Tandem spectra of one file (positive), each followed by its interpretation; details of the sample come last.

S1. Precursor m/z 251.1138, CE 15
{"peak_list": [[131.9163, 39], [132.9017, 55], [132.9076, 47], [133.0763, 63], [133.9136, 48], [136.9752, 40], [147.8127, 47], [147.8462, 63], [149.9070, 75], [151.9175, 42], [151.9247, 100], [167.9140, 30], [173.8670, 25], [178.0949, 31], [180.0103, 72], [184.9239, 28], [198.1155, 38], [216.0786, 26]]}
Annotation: Low-mass fragments fit 133.0763 C8H9N2+. Formula: undetermined. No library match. The spectrum may be mixed. Eluted at 0.6 min.

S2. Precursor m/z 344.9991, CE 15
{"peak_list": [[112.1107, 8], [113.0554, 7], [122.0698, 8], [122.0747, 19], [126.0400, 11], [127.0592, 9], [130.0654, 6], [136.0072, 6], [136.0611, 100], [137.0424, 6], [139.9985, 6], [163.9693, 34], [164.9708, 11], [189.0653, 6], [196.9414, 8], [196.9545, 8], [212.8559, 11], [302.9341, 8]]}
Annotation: Low-mass fragments fit 130.0654 C9H8N+. Formula candidates: C9H12N2NaO7P2+ (score 0.24, explains 57%). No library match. Eluted at 1.0 min.

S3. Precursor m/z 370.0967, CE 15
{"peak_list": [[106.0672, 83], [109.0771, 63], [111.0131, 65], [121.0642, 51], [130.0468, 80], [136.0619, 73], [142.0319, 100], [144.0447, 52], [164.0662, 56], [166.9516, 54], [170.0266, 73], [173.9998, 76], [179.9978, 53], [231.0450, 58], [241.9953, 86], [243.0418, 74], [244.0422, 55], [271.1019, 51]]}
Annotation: Reads as multiply charged ion. Another ion of the same compound would help confirm this. Eluted at 2.3 min.

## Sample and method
Mass spectrometer: Waters SYNAPT G2-S
